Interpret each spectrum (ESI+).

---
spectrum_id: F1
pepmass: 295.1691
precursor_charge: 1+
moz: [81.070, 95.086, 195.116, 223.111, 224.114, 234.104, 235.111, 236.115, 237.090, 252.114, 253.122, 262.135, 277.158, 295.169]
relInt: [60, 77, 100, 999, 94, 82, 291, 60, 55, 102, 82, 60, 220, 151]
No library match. Formula: undetermined. Small ions: 95.086 C7H11+, 81.070 C6H9+. tR 238 s.

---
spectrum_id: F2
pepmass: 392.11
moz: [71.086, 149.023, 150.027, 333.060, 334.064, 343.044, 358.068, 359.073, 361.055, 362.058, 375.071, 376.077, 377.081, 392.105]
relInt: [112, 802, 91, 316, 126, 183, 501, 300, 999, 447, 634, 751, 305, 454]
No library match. Formula: undetermined. Small ions: 149.023 C8H5O3+, 71.086 C5H11+. tR 221 s.

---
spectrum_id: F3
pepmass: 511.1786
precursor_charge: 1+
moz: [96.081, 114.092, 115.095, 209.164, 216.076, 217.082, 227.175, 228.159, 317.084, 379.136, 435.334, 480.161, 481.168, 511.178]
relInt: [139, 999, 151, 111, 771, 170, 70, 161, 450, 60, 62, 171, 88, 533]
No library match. Formula: undetermined. Small ions: 114.092 C6H12NO+, 96.081 C6H10N+. tR 152 s.

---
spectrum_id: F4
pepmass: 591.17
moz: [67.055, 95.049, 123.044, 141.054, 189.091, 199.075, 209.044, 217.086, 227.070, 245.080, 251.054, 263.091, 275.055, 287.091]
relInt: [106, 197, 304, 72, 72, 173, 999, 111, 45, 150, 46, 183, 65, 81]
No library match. Formula: undetermined. Small ions: 123.044 C7H7O2+, 95.049 C6H7O+, 67.055 C5H7+. tR 213 s.

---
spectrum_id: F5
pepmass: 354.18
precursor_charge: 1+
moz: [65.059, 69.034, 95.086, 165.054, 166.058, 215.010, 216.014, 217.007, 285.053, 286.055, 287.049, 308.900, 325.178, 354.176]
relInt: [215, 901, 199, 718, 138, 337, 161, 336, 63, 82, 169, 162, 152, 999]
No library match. Formula: undetermined. Small ions: 95.086 C7H11+, 69.034 C4H5O+. tR 231 s.

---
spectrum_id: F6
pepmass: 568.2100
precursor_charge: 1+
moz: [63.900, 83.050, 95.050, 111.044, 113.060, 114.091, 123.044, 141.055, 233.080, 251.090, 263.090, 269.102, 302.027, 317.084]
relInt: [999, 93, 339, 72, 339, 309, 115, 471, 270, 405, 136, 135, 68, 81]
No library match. Formula: undetermined. Small ions: 141.055 C7H9O3+, 123.044 C7H7O2+, 114.091 C6H12NO+, 113.060 C6H9O2+, 111.044 C6H7O2+, 95.050 C6H7O+, 83.050 C5H7O+. tR 183 s.

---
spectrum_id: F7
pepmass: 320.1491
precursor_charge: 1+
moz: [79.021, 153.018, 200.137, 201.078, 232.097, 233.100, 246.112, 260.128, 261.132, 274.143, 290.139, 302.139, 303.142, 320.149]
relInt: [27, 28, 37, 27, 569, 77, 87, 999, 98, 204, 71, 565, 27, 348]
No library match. Formula: undetermined. tR 113 s.

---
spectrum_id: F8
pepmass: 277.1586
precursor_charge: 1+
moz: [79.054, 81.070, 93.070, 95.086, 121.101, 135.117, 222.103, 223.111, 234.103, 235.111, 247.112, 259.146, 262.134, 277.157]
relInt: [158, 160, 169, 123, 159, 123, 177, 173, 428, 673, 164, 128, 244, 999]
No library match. Formula: undetermined. Small ions: 95.086 C7H11+, 93.070 C7H9+, 81.070 C6H9+, 79.054 C6H7+. tR 224 s.

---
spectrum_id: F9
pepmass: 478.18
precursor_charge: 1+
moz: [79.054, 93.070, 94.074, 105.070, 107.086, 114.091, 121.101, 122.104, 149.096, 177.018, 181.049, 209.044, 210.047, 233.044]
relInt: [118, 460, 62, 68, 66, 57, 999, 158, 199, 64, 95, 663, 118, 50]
Ion formula probably C24H29O10+. What was isolated is the M+1 isotope of that ion. Confidence 0.77. tR 181 s.

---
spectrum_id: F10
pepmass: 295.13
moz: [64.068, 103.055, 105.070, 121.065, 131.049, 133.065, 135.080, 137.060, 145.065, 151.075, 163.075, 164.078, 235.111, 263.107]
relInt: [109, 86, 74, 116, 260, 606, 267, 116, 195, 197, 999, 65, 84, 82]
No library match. Formula: undetermined. Small ions: 145.065 C10H9O+, 135.080 C9H11O+, 121.065 C8H9O+, 105.070 C8H9+, 103.055 C8H7+. tR 141 s.

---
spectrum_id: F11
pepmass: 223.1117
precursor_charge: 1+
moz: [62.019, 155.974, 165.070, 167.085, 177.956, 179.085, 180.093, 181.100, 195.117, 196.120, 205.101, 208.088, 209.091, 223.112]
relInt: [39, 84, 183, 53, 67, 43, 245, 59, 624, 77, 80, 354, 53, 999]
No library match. Formula: undetermined. tR 255 s.

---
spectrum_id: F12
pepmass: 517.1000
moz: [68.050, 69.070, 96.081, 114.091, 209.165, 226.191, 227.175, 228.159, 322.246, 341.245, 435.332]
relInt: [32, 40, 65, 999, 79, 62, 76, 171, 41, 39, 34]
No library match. Formula: undetermined. Small ions: 114.091 C6H12NO+, 96.081 C6H10N+. tR 130 s.

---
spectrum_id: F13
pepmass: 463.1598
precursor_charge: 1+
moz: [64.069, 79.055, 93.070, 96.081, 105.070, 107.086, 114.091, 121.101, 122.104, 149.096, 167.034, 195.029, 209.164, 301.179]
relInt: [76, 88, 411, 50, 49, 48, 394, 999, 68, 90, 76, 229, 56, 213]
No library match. Formula: undetermined. Small ions: 149.096 C10H13O+, 121.101 C9H13+, 114.091 C6H12NO+, 96.081 C6H10N+, 93.070 C7H9+, 79.055 C6H7+. tR 154 s.

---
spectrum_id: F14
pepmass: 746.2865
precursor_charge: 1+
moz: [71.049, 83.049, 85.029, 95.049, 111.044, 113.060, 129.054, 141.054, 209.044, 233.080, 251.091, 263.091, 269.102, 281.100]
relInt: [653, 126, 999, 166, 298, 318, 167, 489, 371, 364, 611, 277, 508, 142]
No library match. Formula: undetermined. Small ions: 129.054 C6H9O3+, 113.060 C6H9O2+, 111.044 C6H7O2+, 95.049 C6H7O+, 85.029 C4H5O2+, 83.049 C5H7O+, 71.049 C4H7O+. tR 183 s.

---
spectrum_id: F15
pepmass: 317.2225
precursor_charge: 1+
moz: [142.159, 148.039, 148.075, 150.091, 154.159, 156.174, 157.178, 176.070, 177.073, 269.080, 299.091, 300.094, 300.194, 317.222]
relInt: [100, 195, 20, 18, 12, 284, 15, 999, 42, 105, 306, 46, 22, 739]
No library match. Formula: undetermined. Small ions: 148.039 C8H6NO2+, 142.159 C9H20N+. tR 183 s.

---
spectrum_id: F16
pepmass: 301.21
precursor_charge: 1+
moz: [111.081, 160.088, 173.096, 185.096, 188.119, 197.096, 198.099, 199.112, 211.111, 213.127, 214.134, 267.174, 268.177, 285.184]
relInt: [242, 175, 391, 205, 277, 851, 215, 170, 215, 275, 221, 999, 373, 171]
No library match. Formula: undetermined. tR 235 s.

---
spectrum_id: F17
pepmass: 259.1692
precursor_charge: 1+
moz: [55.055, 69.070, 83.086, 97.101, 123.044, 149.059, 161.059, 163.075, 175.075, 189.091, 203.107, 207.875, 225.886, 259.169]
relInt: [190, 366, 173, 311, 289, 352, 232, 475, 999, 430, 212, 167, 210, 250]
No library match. Formula: undetermined. Small ions: 123.044 C7H7O2+, 97.101 C7H13+, 83.086 C6H11+, 69.070 C5H9+. tR 194 s.

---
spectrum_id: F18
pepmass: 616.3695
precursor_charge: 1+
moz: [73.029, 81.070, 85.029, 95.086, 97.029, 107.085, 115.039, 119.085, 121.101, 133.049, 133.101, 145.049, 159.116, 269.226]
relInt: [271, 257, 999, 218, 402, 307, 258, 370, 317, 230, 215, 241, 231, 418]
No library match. Formula: undetermined. Small ions: 115.039 C5H7O3+, 107.085 C8H11+, 97.029 C5H5O2+, 95.086 C7H11+, 85.029 C4H5O2+, 81.070 C6H9+, 73.029 C3H5O2+. tR 202 s.

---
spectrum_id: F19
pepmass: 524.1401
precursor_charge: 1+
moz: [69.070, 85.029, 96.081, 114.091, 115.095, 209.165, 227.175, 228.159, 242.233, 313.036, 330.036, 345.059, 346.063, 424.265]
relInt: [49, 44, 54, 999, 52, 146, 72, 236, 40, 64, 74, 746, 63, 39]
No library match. Formula: undetermined. Small ions: 114.091 C6H12NO+, 96.081 C6H10N+. tR 158 s.

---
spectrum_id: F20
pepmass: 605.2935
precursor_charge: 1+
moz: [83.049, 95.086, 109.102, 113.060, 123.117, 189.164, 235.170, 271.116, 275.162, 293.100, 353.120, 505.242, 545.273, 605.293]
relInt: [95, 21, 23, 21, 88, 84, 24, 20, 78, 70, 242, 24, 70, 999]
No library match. Formula: undetermined. Small ions: 123.117 C9H15+, 113.060 C6H9O2+, 109.102 C8H13+, 95.086 C7H11+, 83.049 C5H7O+. tR 259 s.

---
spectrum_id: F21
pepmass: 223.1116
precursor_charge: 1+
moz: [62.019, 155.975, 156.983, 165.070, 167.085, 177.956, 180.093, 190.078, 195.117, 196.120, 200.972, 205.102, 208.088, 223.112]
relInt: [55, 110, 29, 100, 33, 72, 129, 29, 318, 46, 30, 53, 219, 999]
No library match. Formula: undetermined. tR 222 s.

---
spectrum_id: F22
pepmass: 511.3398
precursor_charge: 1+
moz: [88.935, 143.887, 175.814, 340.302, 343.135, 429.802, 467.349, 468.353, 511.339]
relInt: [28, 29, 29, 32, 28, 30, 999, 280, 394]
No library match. Formula: undetermined. tR 261 s.

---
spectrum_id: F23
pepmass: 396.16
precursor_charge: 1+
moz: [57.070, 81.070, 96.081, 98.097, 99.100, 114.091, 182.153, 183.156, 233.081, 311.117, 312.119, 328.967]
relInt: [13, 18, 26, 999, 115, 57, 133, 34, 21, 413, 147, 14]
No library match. Formula: undetermined. Small ions: 114.091 C6H12NO+, 98.097 C6H12N+. tR 219 s.

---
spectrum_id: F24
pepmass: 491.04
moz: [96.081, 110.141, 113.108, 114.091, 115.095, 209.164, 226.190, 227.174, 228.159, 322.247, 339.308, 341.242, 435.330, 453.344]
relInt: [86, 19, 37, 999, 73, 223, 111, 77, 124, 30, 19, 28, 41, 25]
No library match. Formula: undetermined. Small ions: 114.091 C6H12NO+, 96.081 C6H10N+. tR 170 s.

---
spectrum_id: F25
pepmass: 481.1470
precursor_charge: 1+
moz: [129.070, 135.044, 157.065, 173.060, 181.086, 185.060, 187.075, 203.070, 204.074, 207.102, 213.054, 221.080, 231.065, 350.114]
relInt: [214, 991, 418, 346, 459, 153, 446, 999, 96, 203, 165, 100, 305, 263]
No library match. Formula: undetermined. Small ions: 157.065 C11H9O+, 129.070 C10H9+. tR 258 s.

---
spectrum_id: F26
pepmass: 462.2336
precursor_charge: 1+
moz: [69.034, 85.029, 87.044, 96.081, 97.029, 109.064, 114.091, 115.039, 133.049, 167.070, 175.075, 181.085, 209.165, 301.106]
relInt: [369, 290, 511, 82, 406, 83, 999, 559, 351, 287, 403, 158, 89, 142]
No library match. Formula: undetermined. Small ions: 115.039 C5H7O3+, 114.091 C6H12NO+, 97.029 C5H5O2+, 96.081 C6H10N+, 87.044 C4H7O2+, 85.029 C4H5O2+, 69.034 C4H5O+. tR 168 s.

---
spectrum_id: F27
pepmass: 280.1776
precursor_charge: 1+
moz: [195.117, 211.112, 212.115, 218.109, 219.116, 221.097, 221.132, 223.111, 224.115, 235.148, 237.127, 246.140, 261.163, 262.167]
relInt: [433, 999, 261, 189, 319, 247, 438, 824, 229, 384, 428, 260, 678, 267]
Composition C20H23O+; not identified further. What was isolated is the M+1 isotope of that ion. Confidence 0.91. tR 253 s.

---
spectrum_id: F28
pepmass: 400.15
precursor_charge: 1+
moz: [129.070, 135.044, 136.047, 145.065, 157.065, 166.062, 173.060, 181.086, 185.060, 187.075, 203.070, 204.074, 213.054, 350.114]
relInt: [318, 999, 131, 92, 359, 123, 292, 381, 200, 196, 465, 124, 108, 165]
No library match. Formula: undetermined. Small ions: 157.065 C11H9O+, 129.070 C10H9+. tR 259 s.

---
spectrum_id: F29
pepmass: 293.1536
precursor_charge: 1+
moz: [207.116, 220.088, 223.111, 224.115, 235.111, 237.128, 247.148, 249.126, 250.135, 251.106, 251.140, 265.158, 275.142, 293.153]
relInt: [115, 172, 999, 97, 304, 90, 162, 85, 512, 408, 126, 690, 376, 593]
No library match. Formula: undetermined. tR 284 s.

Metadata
Species: Euphorbiaceae
Acquired on: Q-Exactive Plus
Preparation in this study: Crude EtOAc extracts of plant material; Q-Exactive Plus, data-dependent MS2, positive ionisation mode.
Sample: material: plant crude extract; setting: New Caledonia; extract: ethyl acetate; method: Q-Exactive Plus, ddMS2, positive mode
Title: New Caledonian Euphorbiaceae part1
